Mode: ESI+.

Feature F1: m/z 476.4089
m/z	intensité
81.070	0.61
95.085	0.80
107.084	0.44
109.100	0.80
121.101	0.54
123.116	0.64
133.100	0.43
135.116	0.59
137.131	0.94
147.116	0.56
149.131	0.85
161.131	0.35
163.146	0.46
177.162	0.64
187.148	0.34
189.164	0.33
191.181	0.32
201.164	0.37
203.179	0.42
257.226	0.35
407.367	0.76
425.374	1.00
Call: Likely formula C30H50O3 ([M+NH4]+, ion C30H54NO3+). It comes off at 13.9 min.
Peak assignments: m/z 81.070 C6H9+ | m/z 95.085 C7H11+ | m/z 107.084 C8H11+ | m/z 109.100 C8H13+ | m/z 121.101 C9H13+ | m/z 123.116 C9H15+ | m/z 135.116 C10H15+ | m/z 147.116 C11H15+ | m/z 177.162 C13H21+ | m/z 187.148 C14H19+ | m/z 189.164 C14H21+ | m/z 201.164 C15H21+ | m/z 203.179 C15H23+ | m/z 257.226 C19H29+

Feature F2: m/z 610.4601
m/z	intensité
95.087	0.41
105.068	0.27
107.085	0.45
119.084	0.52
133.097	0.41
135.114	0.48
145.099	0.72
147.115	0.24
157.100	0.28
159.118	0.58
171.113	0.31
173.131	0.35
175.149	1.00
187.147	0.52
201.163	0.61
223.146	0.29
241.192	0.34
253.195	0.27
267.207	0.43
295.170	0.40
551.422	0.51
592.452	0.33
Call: Best ion formula, uncertain: C42H60NO2+. It comes off at 14.0 min.
Peak assignments: m/z 107.085 C8H11+ | m/z 119.084 C9H11+ | m/z 157.100 C12H13+ | m/z 159.118 C12H15+ | m/z 173.131 C13H17+ | m/z 175.149 C13H19+ | m/z 187.147 C14H19+ | m/z 201.163 C15H21+ | m/z 253.195 C19H25+ | m/z 295.170 C20H23O2+ | m/z 551.422 C40H55O+ (C2H5NO lost) | m/z 592.452 C42H58NO+ (H2O lost)

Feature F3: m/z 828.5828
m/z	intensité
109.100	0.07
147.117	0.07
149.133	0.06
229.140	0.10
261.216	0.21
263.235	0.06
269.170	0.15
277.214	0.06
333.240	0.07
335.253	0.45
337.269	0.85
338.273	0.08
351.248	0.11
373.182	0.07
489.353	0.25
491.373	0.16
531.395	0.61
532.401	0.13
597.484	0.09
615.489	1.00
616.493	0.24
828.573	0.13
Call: Low-mass fragments fit 149.133 C11H17+, 147.117 C11H15+. Formula: undetermined. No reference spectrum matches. It comes off at 14.1 min.

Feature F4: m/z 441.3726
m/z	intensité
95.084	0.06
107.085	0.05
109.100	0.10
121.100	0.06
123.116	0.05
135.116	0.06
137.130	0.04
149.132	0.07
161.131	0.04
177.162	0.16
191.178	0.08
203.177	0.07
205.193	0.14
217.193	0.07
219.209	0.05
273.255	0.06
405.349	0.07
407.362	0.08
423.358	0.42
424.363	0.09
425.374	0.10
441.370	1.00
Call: The ion is C30H49O2+. A better scan would help confirm this. It comes off at 14.1 min.

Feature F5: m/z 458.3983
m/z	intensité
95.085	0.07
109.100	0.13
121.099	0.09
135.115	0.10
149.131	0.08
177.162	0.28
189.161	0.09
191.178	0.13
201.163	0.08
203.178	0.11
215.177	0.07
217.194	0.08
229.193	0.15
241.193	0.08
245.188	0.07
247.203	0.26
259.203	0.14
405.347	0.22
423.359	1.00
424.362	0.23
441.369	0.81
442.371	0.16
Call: The ion is C30H52NO2+. A better scan would help confirm this. It comes off at 14.1 min.

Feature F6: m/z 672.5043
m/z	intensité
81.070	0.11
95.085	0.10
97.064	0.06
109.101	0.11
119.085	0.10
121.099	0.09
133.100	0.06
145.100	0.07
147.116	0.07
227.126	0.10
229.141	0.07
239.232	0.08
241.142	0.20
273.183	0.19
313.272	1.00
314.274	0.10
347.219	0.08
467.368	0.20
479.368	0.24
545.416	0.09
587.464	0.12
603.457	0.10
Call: Low-mass fragments fit 109.101 C8H13+, 95.085 C7H11+, 81.070 C6H9+. Formula: undetermined. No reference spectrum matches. It comes off at 14.1 min.

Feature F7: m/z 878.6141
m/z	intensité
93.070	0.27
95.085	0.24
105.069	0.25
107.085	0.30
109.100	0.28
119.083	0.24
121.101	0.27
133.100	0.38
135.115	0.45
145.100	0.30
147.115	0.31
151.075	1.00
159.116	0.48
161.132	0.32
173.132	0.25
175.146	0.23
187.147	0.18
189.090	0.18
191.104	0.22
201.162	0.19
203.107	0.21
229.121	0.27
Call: Low-mass fragments fit 173.132 C13H17+, 121.101 C9H13+, 93.070 C7H9+. Formula: undetermined. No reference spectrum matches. It comes off at 14.1 min.

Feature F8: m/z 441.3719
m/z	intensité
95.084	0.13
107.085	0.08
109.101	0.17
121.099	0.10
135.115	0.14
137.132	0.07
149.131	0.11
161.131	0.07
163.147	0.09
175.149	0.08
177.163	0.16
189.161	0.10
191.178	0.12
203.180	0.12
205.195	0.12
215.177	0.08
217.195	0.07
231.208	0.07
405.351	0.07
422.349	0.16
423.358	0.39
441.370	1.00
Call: The ion is C30H49O2+. A better scan would help confirm this. It comes off at 14.3 min.

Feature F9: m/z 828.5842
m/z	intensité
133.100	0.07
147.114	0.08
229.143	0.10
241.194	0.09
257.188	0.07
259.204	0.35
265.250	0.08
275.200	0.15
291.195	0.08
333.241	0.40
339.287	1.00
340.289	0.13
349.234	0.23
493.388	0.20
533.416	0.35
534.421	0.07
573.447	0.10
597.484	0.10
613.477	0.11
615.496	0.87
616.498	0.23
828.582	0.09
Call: Formula: undetermined. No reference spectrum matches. It comes off at 14.3 min.

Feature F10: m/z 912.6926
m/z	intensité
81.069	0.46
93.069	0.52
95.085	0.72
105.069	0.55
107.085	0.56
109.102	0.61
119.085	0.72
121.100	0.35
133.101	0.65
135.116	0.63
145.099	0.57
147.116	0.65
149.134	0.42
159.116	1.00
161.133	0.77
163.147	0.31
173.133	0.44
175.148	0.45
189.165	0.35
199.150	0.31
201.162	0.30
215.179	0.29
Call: Low-mass fragments fit 173.133 C13H17+, 161.133 C12H17+, 133.101 C10H13+, 119.085 C9H11+, 109.102 C8H13+, 95.085 C7H11+. Formula: undetermined. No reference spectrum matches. It comes off at 14.3 min.

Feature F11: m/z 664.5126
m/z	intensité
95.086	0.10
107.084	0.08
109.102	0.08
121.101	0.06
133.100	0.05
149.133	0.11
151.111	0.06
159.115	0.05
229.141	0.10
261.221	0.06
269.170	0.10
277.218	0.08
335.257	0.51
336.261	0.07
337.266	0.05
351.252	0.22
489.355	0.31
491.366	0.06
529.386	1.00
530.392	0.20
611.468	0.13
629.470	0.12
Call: Best ion formula, uncertain: C39H70NO7+. It comes off at 14.4 min.

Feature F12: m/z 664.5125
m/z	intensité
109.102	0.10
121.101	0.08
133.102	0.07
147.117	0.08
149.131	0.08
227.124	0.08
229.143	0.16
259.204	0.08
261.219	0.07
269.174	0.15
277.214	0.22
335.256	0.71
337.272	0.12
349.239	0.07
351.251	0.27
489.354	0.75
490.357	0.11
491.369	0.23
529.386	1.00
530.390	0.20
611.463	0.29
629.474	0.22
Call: Best ion formula, uncertain: C39H70NO7+. It comes off at 14.5 min.
Peak assignments: m/z 109.102 C8H13+ | m/z 121.101 C9H13+ | m/z 133.102 C10H13+ | m/z 147.117 C11H15+ | m/z 149.131 C11H17+ | m/z 229.143 C12H21O4+ | m/z 259.204 C18H27O+ | m/z 261.219 C18H29O+ | m/z 269.174 C15H25O4+ | m/z 335.256 C21H35O3+ | m/z 337.272 C21H37O3+ | m/z 349.239 C21H33O4+ | m/z 351.251 C21H35O4+ | m/z 489.354 C30H49O5+ | m/z 611.463 C39H63O5+ (2 H2O + NH3 lost) | m/z 629.474 C39H65O6+ (H2O + NH3 lost)

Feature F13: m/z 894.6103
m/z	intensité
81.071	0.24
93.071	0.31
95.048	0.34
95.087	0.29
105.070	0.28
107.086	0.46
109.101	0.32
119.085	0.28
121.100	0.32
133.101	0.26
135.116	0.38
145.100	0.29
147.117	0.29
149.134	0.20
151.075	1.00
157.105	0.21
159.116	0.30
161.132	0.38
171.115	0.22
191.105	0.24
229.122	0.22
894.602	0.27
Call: Low-mass fragments fit 147.117 C11H15+, 133.101 C10H13+, 109.101 C8H13+, 107.086 C8H11+, 105.070 C8H9+, 95.087 C7H11+, 93.071 C7H9+, 81.071 C6H9+. Formula: undetermined. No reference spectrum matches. It comes off at 14.5 min.

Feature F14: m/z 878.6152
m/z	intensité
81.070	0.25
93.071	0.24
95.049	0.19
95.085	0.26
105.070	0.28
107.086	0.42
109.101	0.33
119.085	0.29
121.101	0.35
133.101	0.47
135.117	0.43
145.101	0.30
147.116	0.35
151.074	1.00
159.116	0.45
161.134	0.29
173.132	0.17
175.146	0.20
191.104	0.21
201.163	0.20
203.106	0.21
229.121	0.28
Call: Low-mass fragments fit 145.101 C11H13+, 135.117 C10H15+, 121.101 C9H13+, 109.101 C8H13+, 107.086 C8H11+, 105.070 C8H9+, 95.085 C7H11+, 93.071 C7H9+, 81.070 C6H9+. Formula: undetermined. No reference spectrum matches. It comes off at 14.6 min.

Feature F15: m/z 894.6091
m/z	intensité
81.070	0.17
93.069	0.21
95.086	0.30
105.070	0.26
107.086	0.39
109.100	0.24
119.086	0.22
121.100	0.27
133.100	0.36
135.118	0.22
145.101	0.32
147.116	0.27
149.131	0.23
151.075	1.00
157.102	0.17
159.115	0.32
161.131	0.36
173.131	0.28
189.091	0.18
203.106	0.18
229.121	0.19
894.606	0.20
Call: Low-mass fragments fit 157.102 C12H13+, 145.101 C11H13+, 135.118 C10H15+, 119.086 C9H11+, 107.086 C8H11+, 105.070 C8H9+, 95.086 C7H11+, 81.070 C6H9+. Formula: undetermined. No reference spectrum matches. It comes off at 14.6 min.

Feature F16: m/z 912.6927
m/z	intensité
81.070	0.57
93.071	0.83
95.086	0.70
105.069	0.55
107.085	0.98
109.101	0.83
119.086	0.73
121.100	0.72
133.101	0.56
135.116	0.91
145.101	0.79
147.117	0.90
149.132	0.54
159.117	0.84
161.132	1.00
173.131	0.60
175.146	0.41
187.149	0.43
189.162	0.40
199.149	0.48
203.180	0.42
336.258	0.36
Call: Low-mass fragments fit 161.132 C12H17+, 159.117 C12H15+, 147.117 C11H15+, 145.101 C11H13+, 133.101 C10H13+, 119.086 C9H11+, 109.101 C8H13+, 95.086 C7H11+, 93.071 C7H9+, 81.070 C6H9+. Formula: undetermined. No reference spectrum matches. It comes off at 14.6 min.

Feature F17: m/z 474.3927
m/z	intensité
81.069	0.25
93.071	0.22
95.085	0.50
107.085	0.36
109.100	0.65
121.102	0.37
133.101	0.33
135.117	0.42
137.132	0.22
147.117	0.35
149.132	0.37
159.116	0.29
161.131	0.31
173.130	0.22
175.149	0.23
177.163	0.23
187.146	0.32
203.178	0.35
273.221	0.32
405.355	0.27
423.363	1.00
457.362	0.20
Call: Likely formula C30H48O3 ([M+NH4]+, ion C30H52NO3+). It comes off at 14.7 min.
Peak assignments: m/z 81.069 C6H9+ | m/z 93.071 C7H9+ | m/z 95.085 C7H11+ | m/z 107.085 C8H11+ | m/z 109.100 C8H13+ | m/z 121.102 C9H13+ | m/z 133.101 C10H13+ | m/z 135.117 C10H15+ | m/z 137.132 C10H17+ | m/z 147.117 C11H15+ | m/z 149.132 C11H17+ | m/z 159.116 C12H15+ | m/z 161.131 C12H17+ | m/z 175.149 C13H19+ | m/z 177.163 C13H21+ | m/z 203.178 C15H23+ | m/z 273.221 C19H29O+

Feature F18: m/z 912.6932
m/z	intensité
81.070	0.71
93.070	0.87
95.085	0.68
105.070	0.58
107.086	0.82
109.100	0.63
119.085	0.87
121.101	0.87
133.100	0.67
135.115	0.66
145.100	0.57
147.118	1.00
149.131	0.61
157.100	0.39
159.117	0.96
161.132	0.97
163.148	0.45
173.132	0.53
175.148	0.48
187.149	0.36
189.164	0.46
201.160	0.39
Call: Low-mass fragments fit 173.132 C13H17+, 163.148 C12H19+, 161.132 C12H17+, 159.117 C12H15+, 147.118 C11H15+, 121.101 C9H13+, 119.085 C9H11+, 107.086 C8H11+, 105.070 C8H9+, 93.070 C7H9+, 81.070 C6H9+. Formula: undetermined. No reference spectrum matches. It comes off at 14.7 min.

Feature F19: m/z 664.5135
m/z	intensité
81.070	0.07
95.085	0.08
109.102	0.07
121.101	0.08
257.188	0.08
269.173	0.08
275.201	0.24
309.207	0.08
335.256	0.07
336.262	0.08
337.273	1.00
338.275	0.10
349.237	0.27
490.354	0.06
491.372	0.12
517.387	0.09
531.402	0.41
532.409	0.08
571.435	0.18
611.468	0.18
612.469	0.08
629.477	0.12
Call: Best ion formula, uncertain: C39H70NO7+. It comes off at 14.8 min.
Peak assignments: m/z 81.070 C6H9+ | m/z 95.085 C7H11+ | m/z 109.102 C8H13+ | m/z 121.101 C9H13+ | m/z 257.188 C18H25O+ | m/z 269.173 C15H25O4+ | m/z 275.201 C18H27O2+ | m/z 309.207 C18H29O4+ | m/z 335.256 C21H35O3+ | m/z 337.273 C21H37O3+ | m/z 349.237 C21H33O4+ | m/z 490.354 C29H48NO5+ | m/z 491.372 C30H51O5+ | m/z 517.387 C32H53O5+ | m/z 531.402 C33H55O5+ | m/z 571.435 C36H59O5+ (C3H11NO2 lost) | m/z 611.468 C39H63O5+ (2 H2O + NH3 lost) | m/z 629.477 C39H65O6+ (H2O + NH3 lost)

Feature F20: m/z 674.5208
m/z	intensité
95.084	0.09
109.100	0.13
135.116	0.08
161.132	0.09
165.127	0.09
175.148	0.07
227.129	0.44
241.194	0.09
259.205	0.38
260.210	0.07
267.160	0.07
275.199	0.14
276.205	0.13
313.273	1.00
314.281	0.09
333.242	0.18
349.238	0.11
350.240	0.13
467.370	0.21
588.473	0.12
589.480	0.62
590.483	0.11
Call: Low-mass fragments fit 161.132 C12H17+, 135.116 C10H15+. Formula: undetermined. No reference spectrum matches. It comes off at 14.8 min.

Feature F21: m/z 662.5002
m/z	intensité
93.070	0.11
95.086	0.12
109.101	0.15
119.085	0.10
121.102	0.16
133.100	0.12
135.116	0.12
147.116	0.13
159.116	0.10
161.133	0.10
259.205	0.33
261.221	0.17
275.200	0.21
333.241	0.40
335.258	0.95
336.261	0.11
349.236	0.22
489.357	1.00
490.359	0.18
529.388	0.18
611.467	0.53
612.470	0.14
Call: Best ion formula, uncertain: C37H69NNaO7+. This ion alone may not settle the call. It comes off at 14.8 min.
Peak assignments: m/z 93.070 C7H9+ | m/z 95.086 C7H11+ | m/z 109.101 C8H13+ | m/z 119.085 C9H11+ | m/z 121.102 C9H13+ | m/z 133.100 C10H13+ | m/z 135.116 C10H15+ | m/z 147.116 C11H15+ | m/z 159.116 C12H15+ | m/z 161.133 C12H17+ | m/z 489.357 C28H50NaO5+ | m/z 529.388 C31H54NaO5+

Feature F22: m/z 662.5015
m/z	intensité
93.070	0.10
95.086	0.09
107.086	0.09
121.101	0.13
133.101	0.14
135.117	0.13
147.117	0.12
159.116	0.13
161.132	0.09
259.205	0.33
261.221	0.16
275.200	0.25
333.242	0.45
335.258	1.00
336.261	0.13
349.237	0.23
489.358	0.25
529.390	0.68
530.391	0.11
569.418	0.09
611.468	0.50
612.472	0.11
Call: Best ion formula, uncertain: C37H69NNaO7+. This ion alone may not settle the call. It comes off at 14.8 min.
Peak assignments: m/z 93.070 C7H9+ | m/z 95.086 C7H11+ | m/z 107.086 C8H11+ | m/z 121.101 C9H13+ | m/z 133.101 C10H13+ | m/z 135.117 C10H15+ | m/z 147.117 C11H15+ | m/z 159.116 C12H15+ | m/z 161.132 C12H17+ | m/z 261.221 C18H29O+ | m/z 489.358 C28H50NaO5+

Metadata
Sample origin: Euphorbia cyparissias
Instrument: Maxis II q-TOF
Study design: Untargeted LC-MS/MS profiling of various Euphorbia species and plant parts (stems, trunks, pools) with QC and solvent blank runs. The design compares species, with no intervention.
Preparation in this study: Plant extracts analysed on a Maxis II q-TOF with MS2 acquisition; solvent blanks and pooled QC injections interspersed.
Study: Various plant parts
